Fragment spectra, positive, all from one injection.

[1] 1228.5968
273.2231 [5%] C19H29O+
303.0491 [10%] C15H11O7+
430.3295 [5%]
498.1693 [7%]
592.3885 [5%]
610.3939 [12%]
765.1891 [7%]
772.4530 [8%] C39H66NO14+
1048.5352 [12%] C50H82NO22+
1049.5334 [9%]
1066.5381 [5%]
1210.5978 [21%] C56H92NO27+ (H2O lost)
1211.6011 [8%]
1212.5951 [6%]
1228.5957 [100%] precursor
Call: Likely formula C56H93NO28 ([M+H]+, ion C56H94NO28+). Likely class: Steroids and steroid derivatives. This scan alone may not settle the call. Estimated probability 0.80. RT = 3.6 min.
Chance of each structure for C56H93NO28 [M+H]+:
  CC1C2NCC(COC3OC(CO)C(O)C(O)C3O)CC2(O)OC2CC3C4CCC5CC(OC6OC(CO)C(OC7OC(CO)C(O)C(OC8OCC(O)C(O)C8O)C7OC7OC(CO)C(O)C(O)C7O)C(O)C6O)CCC5(C)C4CCC3(C)C21: 7%
  CC1C2C(CC3C4CCC5CC(OC6OC(CO)C(OC7OC(CO)C(O)C(OC8OCC(O)C(O)C8O)C7OC7OC(CO)C(O)C(O)C7O)C(O)C6O)CCC5(C)C4CCC32C)OC12NCC(COC1OC(CO)C(O)C(O)C1O)CC2O (in silico): 3%
  something else: 90%

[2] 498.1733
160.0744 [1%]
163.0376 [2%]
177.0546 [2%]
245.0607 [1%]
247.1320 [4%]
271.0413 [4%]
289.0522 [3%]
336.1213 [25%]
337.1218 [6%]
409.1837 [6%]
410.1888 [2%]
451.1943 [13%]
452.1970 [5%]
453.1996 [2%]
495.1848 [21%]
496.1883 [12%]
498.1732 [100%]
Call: Tentatively N-feruloyl tyramine-4-O-glucoside, COc1cc(C=CC(=O)NCCc2ccc(OC3OC(CO)C(O)C(O)C3O)cc2)ccc1O or a related isomer (C24H29NO9, [M+Na]+). RT = 3.6 min

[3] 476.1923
85.0292 [3%]
95.0867 [22%] C7H11+
96.0895 [3%]
113.0587 [4%]
119.0869 [5%] C9H11+
121.0650 [18%] C8H9O+
121.1025 [3%]
123.0800 [28%] C8H11O+
124.0844 [5%]
127.0385 [5%] C6H7O3+
135.1173 [13%] C10H15+
145.0290 [20%] C9H5O2+
147.1171 [5%] C11H15+
149.0963 [26%] C10H13O+
150.0998 [4%]
151.0763 [4%] C9H11O2+
151.1476 [3%]
161.1338 [12%] C12H17+
163.1124 [4%] C11H15O+
165.1277 [9%] C11H17O+
177.0550 [100%] C10H9O3+
178.0578 [11%]
189.1276 [9%] C13H17O+
190.1296 [3%]
207.1386 [37%] C13H19O2+
208.1425 [8%]
314.1390 [49%] C18H20NO4+
315.1416 [11%]
Call: Tentatively COc1cc(C=CC(=O)NCCc2ccc(O)cc2)ccc1OC1OC(CO)C(O)C(O)C1O or a related isomer (C24H29NO9, [M+H]+). Estimated probability 0.52. RT = 3.7 min.
Chance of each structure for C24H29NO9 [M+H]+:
  N-feruloyl tyramine-4-O-glucoside, COc1cc(C=CC(=O)NCCc2ccc(OC3OC(CO)C(O)C(O)C3O)cc2)ccc1O: 23%
  COc1cc(C=CC(=O)NCCc2ccc(O)cc2)ccc1OC1OC(CO)C(O)C(O)C1O: 13%
  something else: 64%

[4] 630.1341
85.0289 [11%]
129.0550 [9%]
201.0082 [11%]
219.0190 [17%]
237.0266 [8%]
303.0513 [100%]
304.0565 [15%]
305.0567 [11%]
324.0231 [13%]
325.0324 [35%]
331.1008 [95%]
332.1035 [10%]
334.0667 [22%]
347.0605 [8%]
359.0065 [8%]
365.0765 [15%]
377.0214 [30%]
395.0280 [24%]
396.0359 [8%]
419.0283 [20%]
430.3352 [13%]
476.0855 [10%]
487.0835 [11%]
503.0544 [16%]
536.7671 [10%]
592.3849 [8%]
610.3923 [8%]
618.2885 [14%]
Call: Fragments with one fitting formula: 85.0289 C4H5O2+. Formula: undetermined. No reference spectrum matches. RT = 3.7 min

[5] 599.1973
107.0498 [100%] C7H7O+ hydroxybenzyl
217.0497 [15%] C12H9O4+
235.0609 [29%] C12H11O5+
247.0607 [18%] C13H11O5+
259.0601 [26%] C14H11O5+
277.0710 [21%] C14H13O6+
289.0704 [13%] C15H13O6+
301.0709 [32%] C16H13O6+
311.0917 [14%] C18H15O5+
313.0720 [14%] C17H13O6+
329.1024 [32%] C18H17O6+
341.1027 [31%] C19H17O6+
353.1021 [43%]
365.1013 [31%]
377.1020 [16%]
383.1126 [37%]
395.1136 [53%]
396.1164 [17%]
407.1133 [42%]
413.1240 [17%]
419.1132 [46%] C24H19O7+
425.1217 [17%]
431.1280 [35%]
432.1268 [12%] C18H24O12+•
449.1230 [19%] C25H21O8+
461.1263 [22%]
479.1323 [25%] C26H23O9+
497.1442 [20%] C26H25O10+
Call: Likely Phloretin + C-Hex, C-Hex, O=C(CCc1ccc(O)cc1)c1c(O)c(C2OC(CO)C(O)C(O)C2O)c(O)c(C2OC(CO)C(O)C(O)C2O)c1O (C27H34O15, [M+H]+). Likely class: Linear 1,3-diarylpropanoids. Estimated probability 0.76. RT = 3.8 min.
Chance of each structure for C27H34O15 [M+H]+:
  Phloretin + C-Hex, C-Hex, O=C(CCc1ccc(O)cc1)c1c(O)c(C2OC(CO)C(O)C(O)C2O)c(O)c(C2OC(CO)C(O)C(O)C2O)c1O: 76%
  O=C(CCc1cc(C2OC(CO)C(O)C(O)C2O)c(O)c(C2OC(CO)C(O)C(O)C2O)c1)c1c(O)cc(O)cc1O: 4%
  something else: 20%

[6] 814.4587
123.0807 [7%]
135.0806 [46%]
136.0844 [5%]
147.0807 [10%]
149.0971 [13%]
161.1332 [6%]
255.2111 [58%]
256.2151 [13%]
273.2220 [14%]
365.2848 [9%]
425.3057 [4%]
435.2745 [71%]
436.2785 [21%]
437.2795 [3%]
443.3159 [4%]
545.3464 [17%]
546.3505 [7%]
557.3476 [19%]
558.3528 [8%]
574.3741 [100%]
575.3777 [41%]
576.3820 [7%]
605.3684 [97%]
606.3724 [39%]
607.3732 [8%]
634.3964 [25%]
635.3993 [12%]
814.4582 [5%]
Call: Precursor loses C6H12O6 to 634.3964. Fragments with one fitting formula: 161.1332 C12H17+, 149.0971 C10H13O+. Formula: undetermined. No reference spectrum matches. RT = 3.8 min

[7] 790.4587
161.1333 [2%]
255.2108 [20%] C19H27+
256.2159 [4%]
273.2211 [3%]
435.2731 [20%] C25H39O6+
436.2788 [5%]
545.3483 [4%]
574.3752 [3%]
575.3673 [3%]
592.3852 [88%] C33H54NO8+
593.3878 [34%]
594.3901 [7%]
610.3954 [12%] C33H56NO9+
611.3989 [4%]
754.4365 [56%] C39H64NO13+ (2 H2O lost)
755.4407 [23%]
756.4434 [7%]
772.4485 [100%] C39H66NO14+ (H2O lost)
773.4501 [51%]
774.4551 [13%]
Call: Tentative composition C39H68NO15+. This ion alone may not settle the call. Estimated probability 0.51. RT = 3.8 min

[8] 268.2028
81.0462 [65%]
95.0613 [30%] C5H7N2+
107.0603 [52%] C6H7N2+
124.0873 [100%] C6H10N3+
125.0716 [96%] C6H9N2O+
142.0971 [60%] C6H12N3O+
153.0697 [3%]
250.1916 [71%] C14H24N3O+ (H2O lost)
251.1919 [6%]
268.2001 [8%] precursor
Call: [M+H]+ of C14H25N3O2; best candidate, uncertain: CCCCCCCC(=O)NC(CO)Cc1cnc[nH]1. Likely class: Fatty Acyls. Estimated probability 0.64. RT = 3.8 min.
Chance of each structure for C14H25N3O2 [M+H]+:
  CCCCCCCC(=O)NC(CO)Cc1cnc[nH]1: 64%
  something else: 36%

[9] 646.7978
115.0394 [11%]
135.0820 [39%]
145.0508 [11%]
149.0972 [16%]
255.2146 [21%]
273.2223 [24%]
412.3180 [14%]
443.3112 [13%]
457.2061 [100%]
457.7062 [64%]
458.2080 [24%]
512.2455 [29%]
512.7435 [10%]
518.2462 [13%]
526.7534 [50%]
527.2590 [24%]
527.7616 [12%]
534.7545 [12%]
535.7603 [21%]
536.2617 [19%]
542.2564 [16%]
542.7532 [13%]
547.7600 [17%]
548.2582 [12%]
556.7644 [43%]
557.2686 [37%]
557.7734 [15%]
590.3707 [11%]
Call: Fragments with one fitting formula: 149.0972 C10H13O+, 135.0820 C9H11O+, 115.0394 C5H7O3+. Formula: undetermined. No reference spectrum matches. RT = 3.9 min

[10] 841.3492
163.0414 [9%]
204.0665 [23%] C11H10NO3+
273.0726 [8%]
299.1490 [8%] C15H23O6+
325.1191 [13%] C18H17N2O4+
337.1170 [13%]
355.1292 [12%] C19H19N2O5+
357.1459 [13%] C19H21N2O5+
369.1445 [12%] C20H21N2O5+
373.1373 [9%]
464.2176 [19%]
490.2026 [26%]
491.2010 [9%]
522.2219 [100%]
523.2257 [36%]
524.2354 [11%] C22H38NO13+
627.2426 [17%]
628.2388 [8%]
629.2587 [8%]
647.2695 [22%]
648.2698 [12%]
679.3028 [25%]
680.2986 [15%]
684.2752 [40%]
685.2831 [17%]
686.2762 [8%] C30H44N3O15+
812.4466 [10%]
841.3588 [9%] precursor
Call: Likely formula C41H52N4O15 ([M+H]+, ion C41H53N4O15+). Likely class: Tetrapyrroles and derivatives. Estimated probability 0.90. RT = 4.0 min.
Chance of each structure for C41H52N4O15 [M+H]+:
  COC(=O)C1C(=O)c2c([nH]c(Cc3[nH]c(C=O)c(C)c3CCOC3OC(CO)C(O)C(O)C3O)c2C)C1c1[nH]c(CC2NC(=O)C(C(O)CO)=C2C)c(C)c1CCC(=O)O: 50%
  COC(=O)C1C(=O)c2c([nH]c(Cc3[nH]c(C=O)c(C)c3CCO)c2C)C1c1[nH]c(CC2NC(=O)C(C(O)CO)=C2C)c(C)c1CCC(=O)OC1OC(CO)C(O)C(O)C1O (in silico): 3%
  something else: 47%

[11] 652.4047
85.0286 [4%]
145.0503 [5%] C6H9O4+
253.1947 [7%] C19H25+
271.2074 [12%] C19H27O+
273.2215 [10%] C19H29O+
381.2789 [13%] C26H37O2+
382.2849 [4%]
383.2910 [7%]
410.3056 [29%] C27H40NO2+
411.3111 [4%]
412.3182 [13%]
428.3184 [42%] C27H42NO3+
429.3208 [10%]
430.3312 [13%] C27H44NO3+
470.3267 [14%] C29H44NO4+
471.3291 [5%]
472.3401 [7%]
488.3369 [6%] C29H46NO5+
534.7526 [6%]
572.3535 [4%]
590.3697 [100%] C33H52NO8+ (C2H6O2 lost)
591.3717 [29%]
592.3853 [31%] C33H54NO8+ (C2H4O2 lost)
593.3855 [13%]
632.3799 [4%]
645.7912 [5%]
650.3909 [75%]
652.4039 [32%] precursor
Call: Likely formula C35H57NO10 ([M+H]+, ion C35H58NO10+). This scan alone may not settle the call. Estimated probability 0.86. RT = 4.0 min.
Chance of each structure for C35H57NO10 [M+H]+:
  CC(=O)OC1CC(CO)CNC12OC1CC3C4CCC5CC(OC6OC(CO)C(O)C(O)C6O)CCC5(C)C4CCC3(C)C1C2C (in silico): 12%
  something else: 88%

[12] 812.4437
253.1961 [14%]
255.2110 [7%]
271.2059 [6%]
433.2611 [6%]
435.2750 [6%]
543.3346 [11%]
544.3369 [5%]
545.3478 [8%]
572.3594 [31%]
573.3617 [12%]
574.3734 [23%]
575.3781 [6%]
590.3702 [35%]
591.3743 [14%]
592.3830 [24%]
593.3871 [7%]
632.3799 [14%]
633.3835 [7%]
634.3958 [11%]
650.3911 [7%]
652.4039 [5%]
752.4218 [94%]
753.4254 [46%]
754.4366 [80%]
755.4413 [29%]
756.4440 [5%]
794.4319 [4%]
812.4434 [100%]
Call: Precursor loses C2H4O2 to 752.4218, C6H12O6 to 632.3799. Formula: undetermined. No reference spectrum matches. RT = 4.0 min

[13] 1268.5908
133.0515 [2%]
163.0616 [2%] C6H11O5+
271.2111 [2%]
295.1037 [2%] C11H19O9+
410.3066 [3%] C27H40NO2+
470.3297 [3%] C29H44NO4+
572.3603 [2%]
632.3833 [2%]
650.3877 [2%]
652.4017 [1%]
812.4393 [3%]
814.4684 [2%] C34H72NO20+
1028.5049 [3%]
1029.5144 [1%] C47H81O24+
1030.5216 [2%] C50H80NO21+
1046.5110 [3%] C46H80NO25+
1047.5249 [2%] C47H83O25+
1088.5277 [4%] C52H82NO23+
1089.5175 [2%]
1090.5485 [3%]
1091.5459 [2%]
1106.5343 [2%]
1208.5696 [26%] C56H90NO27+ (C2H4O2 lost)
1209.5693 [18%]
1210.5790 [15%]
1211.5945 [7%] C56H93NO27+•
1212.5916 [2%]
1268.5907 [100%] precursor
Call: Likely formula C58H93NO29 ([M+H]+, ion C58H94NO29+). Estimated probability 0.86. RT = 4.0 min

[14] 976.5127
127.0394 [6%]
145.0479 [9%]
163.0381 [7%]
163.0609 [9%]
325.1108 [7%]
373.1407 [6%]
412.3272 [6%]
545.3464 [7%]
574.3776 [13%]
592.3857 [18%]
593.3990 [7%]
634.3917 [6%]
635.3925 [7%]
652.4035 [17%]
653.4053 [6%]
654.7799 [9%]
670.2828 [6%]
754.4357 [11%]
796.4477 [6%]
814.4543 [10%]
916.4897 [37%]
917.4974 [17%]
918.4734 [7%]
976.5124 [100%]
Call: Precursor loses C2H4O2 to 916.4897, C6H12O6 to 796.4477, C12H20O10 to 652.4035. Formula: undetermined. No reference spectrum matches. RT = 4.0 min

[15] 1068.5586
127.0393 [7%] C6H7O3+
145.0485 [8%]
163.0374 [5%]
163.0605 [11%] C6H11O5+
255.2125 [21%] C19H27+
273.2237 [22%] C19H29O+
295.1022 [11%] C11H19O9+
303.0528 [5%] C15H11O7+
325.1127 [6%] C12H21O10+
414.3342 [11%]
415.3220 [8%] C27H43O3+
432.3466 [32%]
433.3539 [8%] C24H49O6+
435.2728 [14%]
576.3910 [33%]
577.3906 [19%]
578.3853 [9%]
594.3999 [78%] C33H56NO8+
595.4014 [34%]
596.4261 [6%]
1032.5378 [85%] C50H82NO21+ (2 H2O lost)
1033.5426 [49%] C50H83NO21+•
1034.5505 [15%]
1036.5337 [6%] C49H82NO22+ (CH4O lost)
1050.5500 [100%] C50H84NO22+ (H2O lost)
1051.5494 [68%]
1052.5579 [17%]
1066.5436 [8%]
Call: Tentative composition C50H86NO23+. Estimated probability 0.50. RT = 4.1 min

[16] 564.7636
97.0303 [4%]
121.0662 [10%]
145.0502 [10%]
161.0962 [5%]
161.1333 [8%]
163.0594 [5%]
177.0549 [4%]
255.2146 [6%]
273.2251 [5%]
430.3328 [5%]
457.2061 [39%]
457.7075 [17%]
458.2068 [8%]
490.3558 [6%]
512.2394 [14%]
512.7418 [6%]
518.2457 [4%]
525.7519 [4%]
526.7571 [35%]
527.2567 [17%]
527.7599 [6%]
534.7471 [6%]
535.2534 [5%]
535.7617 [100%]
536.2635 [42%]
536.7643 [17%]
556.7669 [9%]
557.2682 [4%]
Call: Fragments with one fitting formula: 161.1333 C12H17+, 121.0662 C8H9O+. Formula: undetermined. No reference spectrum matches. RT = 4.2 min

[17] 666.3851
145.0537 [5%]
147.1146 [4%]
161.1340 [8%] C12H17+
170.0830 [5%]
179.0674 [5%]
192.1007 [7%]
193.0892 [4%]
196.0971 [11%] C10H14NO3+
210.1123 [8%] C11H16NO3+
255.2106 [38%] C19H27+
256.2142 [13%]
273.2226 [14%] C19H29O+
274.2279 [6%]
426.3000 [5%] C27H40NO3+
435.2751 [28%] C25H39O6+
436.2806 [9%]
444.3149 [6%] C27H42NO4+
545.3457 [5%] C32H49O7+
577.3406 [7%] C32H49O9+ (C3H7NO2 lost)
578.3389 [4%]
588.3541 [8%] C33H50NO8+ (C2H6O3 lost)
590.3715 [5%] C33H52NO8+ (C2H4O3 lost)
606.3657 [100%] C33H52NO9+ (C2H4O2 lost)
607.3658 [37%]
608.3688 [9%]
648.3785 [15%] C35H54NO10+ (H2O lost)
649.3732 [6%]
666.3870 [40%] precursor
Call: Tentative composition C35H56NO11+. Estimated probability 0.59. RT = 4.2 min.
Chance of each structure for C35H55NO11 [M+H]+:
  CC(=O)OC1CC(C(=O)O)CNC12OC1CC3C4CCC5CC(OC6OC(CO)C(O)C(O)C6O)CCC5(C)C4CCC3(C)C1C2C (in silico): 11%
  something else: 89%

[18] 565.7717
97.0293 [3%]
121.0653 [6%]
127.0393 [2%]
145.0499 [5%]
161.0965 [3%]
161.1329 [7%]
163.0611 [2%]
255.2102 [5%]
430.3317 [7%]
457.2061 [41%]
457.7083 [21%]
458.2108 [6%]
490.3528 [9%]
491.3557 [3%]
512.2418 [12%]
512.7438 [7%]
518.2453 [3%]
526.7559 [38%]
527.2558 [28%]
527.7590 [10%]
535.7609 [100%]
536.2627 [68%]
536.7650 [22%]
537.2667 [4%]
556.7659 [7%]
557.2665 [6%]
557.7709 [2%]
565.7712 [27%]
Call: Precursor loses CH2O to 535.7609. Fragments with one fitting formula: 161.1329 C12H17+. Formula: undetermined. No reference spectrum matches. RT = 4.2 min

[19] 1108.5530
133.0494 [1%]
145.0496 [2%] C6H9O4+
163.0606 [2%] C6H11O5+
255.2115 [3%] C19H27+
273.2213 [2%]
295.1018 [2%]
325.1162 [1%]
383.2926 [1%]
412.3260 [1%]
430.3298 [1%]
472.3430 [1%]
490.3530 [1%]
1001.4931 [1%]
1030.5211 [5%] C50H80NO21+ (C2H6O3 lost)
1031.5275 [3%] C47H83O24+ (C5H3N lost)
1048.5325 [45%] C50H82NO22+ (C2H4O2 lost)
1049.5375 [27%] C50H83NO22+•
1050.5404 [8%]
1051.5376 [2%] C50H83O23+ (C2H3NO lost)
1090.5447 [5%] C52H84NO23+ (H2O lost)
1091.5416 [3%]
1092.5508 [1%]
1108.5533 [100%] precursor
Call: Tentatively CC(=O)OC1C(C)CNC2C(C)C3C(CC4C5CCC6CC(OC7OC(CO)C(OC8OC(CO)C(O)C(OC9OCC(O)C(O)C9O)C8OC8OC(CO)C(O)C(O)C8O)C(O)C7O)CCC6(C)C5CCC43C)OC21O or a related isomer (C52H85NO24, [M+H]+). Likely class: Steroids and steroid derivatives. This scan alone may not settle the call. Estimated probability 0.67. RT = 4.2 min.
Chance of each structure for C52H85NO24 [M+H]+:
  CC(=O)OC1C(C)CNC2C(C)C3C(CC4C5CCC6CC(OC7OC(CO)C(OC8OC(CO)C(O)C(OC9OCC(O)C(O)C9O)C8OC8OC(CO)C(O)C(O)C8O)C(O)C7O)CCC6(C)C5CCC43C)OC21O: 14%
  CC(=O)OC1CC(CO)CNC12OC1CC3C4CCC5CC(OC6OC(CO)C(OC7OC(CO)C(O)C(OC8OCC(O)C(O)C8O)C7OC7OC(CO)C(O)C(O)C7O)C(O)C6O)CCC5(C)C4CCC3(C)C1C2C (in silico): 4%
  something else: 82%

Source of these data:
Species: Solanum lycopersicum
Acquired on: maXis
Study design: Tomato samples from different sources (grocery store, farmer's market, home garden), product types (fresh, canned, sundried) and ripening days were profiled by untargeted LC-MS/MS for a food metabolomics class. The design allows comparison of storage time and product type.
Method: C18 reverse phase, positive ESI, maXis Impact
Material: tomato fruit
Organic: yes
Setting: Grocery Store
Time: day 3
Strain: cherry tomato
Treatment: fresh
Extract: ethanol-water (19:1)
Dataset: Sytem wide MS class 2018 Food group 2 tomato
MassIVE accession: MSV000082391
